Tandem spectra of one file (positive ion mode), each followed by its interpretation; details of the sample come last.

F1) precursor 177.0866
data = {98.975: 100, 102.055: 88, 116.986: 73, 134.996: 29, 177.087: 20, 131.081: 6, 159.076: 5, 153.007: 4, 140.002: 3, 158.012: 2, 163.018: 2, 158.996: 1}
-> Composition C6H13N2O4+; not identified further. Much of the strong signal is not assigned to this ion.

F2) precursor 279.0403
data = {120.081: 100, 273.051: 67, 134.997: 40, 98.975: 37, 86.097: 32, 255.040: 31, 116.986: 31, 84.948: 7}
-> No confident formula. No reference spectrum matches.

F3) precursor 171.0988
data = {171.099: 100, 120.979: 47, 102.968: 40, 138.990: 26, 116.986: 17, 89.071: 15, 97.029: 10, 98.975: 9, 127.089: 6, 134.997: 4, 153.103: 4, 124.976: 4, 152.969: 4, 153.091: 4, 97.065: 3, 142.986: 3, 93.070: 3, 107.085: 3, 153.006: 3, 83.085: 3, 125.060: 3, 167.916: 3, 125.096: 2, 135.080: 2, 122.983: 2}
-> By mass alone: 125.060 C7H9O2+, 97.065 C6H9O+, 97.029 C5H5O2+. No confident formula. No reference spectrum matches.

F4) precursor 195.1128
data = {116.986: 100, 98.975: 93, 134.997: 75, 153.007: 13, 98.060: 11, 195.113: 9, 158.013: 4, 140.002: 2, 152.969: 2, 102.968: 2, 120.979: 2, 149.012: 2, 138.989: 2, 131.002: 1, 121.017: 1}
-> Ion formula probably C10H15N2O2+. Much of the strong signal is not assigned to this ion.

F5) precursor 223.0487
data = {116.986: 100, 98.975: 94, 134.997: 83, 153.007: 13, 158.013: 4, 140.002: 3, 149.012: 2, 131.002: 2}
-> Probably not a sample metabolite as such: calcium adduct ion, CaC6H15O6+. (p = 0.97).

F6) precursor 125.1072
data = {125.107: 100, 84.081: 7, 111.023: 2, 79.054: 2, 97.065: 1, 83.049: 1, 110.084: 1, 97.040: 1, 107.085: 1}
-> Ion formula probably C7H13N2+. (p = 0.51).
Peaks:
  79.054: C6H7+ (CH6N2 lost)
  84.081: C5H10N+ (C2H3N lost)
  125.107: C7H13N2+ precursor

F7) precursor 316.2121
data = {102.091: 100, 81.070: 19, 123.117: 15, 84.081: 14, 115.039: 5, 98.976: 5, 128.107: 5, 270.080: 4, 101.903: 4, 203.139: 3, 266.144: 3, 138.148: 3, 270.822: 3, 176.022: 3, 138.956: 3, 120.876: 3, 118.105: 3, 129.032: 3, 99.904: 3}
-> Ion C16H30NO5+, likely [M+H]+ of C16H29NO5; structure open. (p = 0.88).
Peaks:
  81.070: C6H9+
  84.081: C5H10N+
  102.091: C5H12NO+
  115.039: C5H7O3+
  123.117: C9H15+
  128.107: C7H14NO+
Possible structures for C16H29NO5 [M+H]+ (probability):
  COC(=O)CCC(=O)OCCN1C(C)(C)CC(O)CC1(C)C 0.11
  CC1(C)CC(OC(=O)CCCC(=O)O)CC(C)(C)N1CCO (in silico) 0.03
  COC(=O)CCC(=O)OC1CC(C)(C)N(CCO)C(C)(C)C1 (in silico) 0.03
  not listed 0.83

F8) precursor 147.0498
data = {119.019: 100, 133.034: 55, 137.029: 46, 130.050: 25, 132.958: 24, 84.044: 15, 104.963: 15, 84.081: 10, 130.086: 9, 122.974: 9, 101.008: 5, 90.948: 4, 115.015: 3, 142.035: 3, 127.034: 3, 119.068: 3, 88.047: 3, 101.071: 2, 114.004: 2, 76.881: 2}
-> Mass differences fit C2H4 to 119.019. No confident formula. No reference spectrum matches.
